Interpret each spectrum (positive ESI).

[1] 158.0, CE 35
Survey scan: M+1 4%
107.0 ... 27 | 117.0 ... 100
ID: Likely inorganic or metal-containing ion. This scan alone may not settle the call. Retention 24.5 min.

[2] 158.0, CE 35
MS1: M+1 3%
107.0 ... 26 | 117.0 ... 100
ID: Likely inorganic or metal-containing ion. This scan alone may not settle the call. Retention 24.6 min.

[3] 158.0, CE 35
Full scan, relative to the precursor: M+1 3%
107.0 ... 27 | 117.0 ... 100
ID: Likely inorganic or metal-containing ion. This scan alone may not settle the call. Retention 24.6 min.

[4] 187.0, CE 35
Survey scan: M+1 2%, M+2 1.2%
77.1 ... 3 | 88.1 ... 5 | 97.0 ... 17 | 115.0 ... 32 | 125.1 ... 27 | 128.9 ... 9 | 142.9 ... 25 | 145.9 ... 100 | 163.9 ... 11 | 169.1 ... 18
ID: Likely inorganic or metal-containing ion. This scan alone may not settle the call. Retention 25.1 min.

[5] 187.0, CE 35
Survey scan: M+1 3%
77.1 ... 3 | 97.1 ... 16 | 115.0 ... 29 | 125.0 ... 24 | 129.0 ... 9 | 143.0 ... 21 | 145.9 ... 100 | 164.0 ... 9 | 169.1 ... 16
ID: Likely inorganic or metal-containing ion. This scan alone may not settle the call. Retention 25.1 min.

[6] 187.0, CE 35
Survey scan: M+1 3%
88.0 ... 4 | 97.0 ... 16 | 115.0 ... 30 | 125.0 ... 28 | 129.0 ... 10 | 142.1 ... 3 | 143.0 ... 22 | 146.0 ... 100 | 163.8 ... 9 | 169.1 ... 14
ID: Likely inorganic or metal-containing ion. This scan alone may not settle the call. Retention 25.1 min.

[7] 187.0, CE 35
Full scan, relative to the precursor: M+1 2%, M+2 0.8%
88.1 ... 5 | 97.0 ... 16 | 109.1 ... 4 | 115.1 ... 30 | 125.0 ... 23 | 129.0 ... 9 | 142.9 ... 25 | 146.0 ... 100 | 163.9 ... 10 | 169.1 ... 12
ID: Likely inorganic or metal-containing ion. This scan alone may not settle the call. Retention 25.2 min.

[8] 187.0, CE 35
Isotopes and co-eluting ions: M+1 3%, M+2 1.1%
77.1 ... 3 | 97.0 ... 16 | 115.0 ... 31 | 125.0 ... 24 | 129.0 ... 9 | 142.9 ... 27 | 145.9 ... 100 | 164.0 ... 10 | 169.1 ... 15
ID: Likely inorganic or metal-containing ion. This scan alone may not settle the call. Retention 25.3 min.

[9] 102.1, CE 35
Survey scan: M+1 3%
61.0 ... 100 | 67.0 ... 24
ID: Best ion formula, uncertain: C5H12NO+. This scan alone may not settle the call. Retention 25.3 min.

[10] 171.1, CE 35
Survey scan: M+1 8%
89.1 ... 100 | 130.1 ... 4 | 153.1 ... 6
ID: Best ion formula, uncertain: C9H19N2O+. This scan alone may not settle the call. Retention 25.6 min.

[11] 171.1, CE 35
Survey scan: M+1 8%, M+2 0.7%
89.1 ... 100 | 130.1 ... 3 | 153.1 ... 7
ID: Best ion formula, uncertain: C9H19N2O+. Retention 25.7 min.

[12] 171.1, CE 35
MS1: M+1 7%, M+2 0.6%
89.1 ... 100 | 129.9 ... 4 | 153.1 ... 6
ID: Best ion formula, uncertain: C9H19N2O+. This scan alone may not settle the call. Retention 25.7 min.

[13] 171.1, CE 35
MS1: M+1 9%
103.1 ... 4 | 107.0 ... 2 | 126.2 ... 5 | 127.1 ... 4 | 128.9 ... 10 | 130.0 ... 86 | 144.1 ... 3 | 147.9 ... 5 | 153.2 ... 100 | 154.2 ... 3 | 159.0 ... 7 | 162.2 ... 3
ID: Best ion formula, uncertain: C9H19N2O+. This scan alone may not settle the call. Retention 25.8 min.

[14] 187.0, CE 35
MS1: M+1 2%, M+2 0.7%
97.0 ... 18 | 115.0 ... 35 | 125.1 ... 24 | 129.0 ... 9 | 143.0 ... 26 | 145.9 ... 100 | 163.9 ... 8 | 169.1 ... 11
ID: Likely inorganic or metal-containing ion. This scan alone may not settle the call. Retention 25.8 min.

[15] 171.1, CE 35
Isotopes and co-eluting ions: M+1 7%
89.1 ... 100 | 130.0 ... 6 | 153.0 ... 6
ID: Best ion formula, uncertain: C9H19N2O+. This scan alone may not settle the call. Retention 25.8 min.

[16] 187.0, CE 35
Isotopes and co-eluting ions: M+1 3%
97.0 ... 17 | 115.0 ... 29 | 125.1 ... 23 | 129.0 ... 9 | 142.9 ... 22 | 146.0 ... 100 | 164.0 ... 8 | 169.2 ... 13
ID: Likely inorganic or metal-containing ion. This scan alone may not settle the call. Retention 25.8 min.

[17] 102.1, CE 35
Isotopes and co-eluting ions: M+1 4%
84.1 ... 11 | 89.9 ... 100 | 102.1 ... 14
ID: Best ion formula, uncertain: C5H12NO+. This scan alone may not settle the call. Retention 25.8 min.

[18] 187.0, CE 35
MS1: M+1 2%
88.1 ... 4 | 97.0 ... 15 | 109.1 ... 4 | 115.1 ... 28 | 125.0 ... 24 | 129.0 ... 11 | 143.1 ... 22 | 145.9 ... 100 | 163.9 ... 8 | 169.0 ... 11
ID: Likely inorganic or metal-containing ion. This scan alone may not settle the call. Retention 25.9 min.

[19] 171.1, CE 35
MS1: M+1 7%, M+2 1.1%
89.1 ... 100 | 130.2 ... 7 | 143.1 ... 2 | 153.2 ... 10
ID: Best ion formula, uncertain: C9H19N2O+. This scan alone may not settle the call. Retention 25.9 min.

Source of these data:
Listed for the study as a whole: Physcomitrium patens, blank sample
Acquired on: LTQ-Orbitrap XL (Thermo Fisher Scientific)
Sample: strain: Gransden; organism: Physcomitrium patens; treatment: 18O treatment
Project: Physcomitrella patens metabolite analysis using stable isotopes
